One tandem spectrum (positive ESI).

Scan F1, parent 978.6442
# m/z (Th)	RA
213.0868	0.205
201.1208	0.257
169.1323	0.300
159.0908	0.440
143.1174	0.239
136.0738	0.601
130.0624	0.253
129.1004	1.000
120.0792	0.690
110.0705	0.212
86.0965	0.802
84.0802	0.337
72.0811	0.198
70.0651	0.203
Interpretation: Fragments with one fitting formula: 86.0965 C5H12N+, 84.0802 C5H10N+, 72.0811 C4H10N+, 70.0651 C4H8N+. Elutes at 296 s.

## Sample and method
Source: Rattus sp.
Mass spectrometer: maXis
Preparation in this study: C18 reversed-phase UHPLC with Bruker maXis Impact, positive polarity LC-MS/MS.
Extract: dilution 1X
Material: pelvic floor muscle
Data set: Rat Pelvic Floor Muscles Test Dataset Upload 2
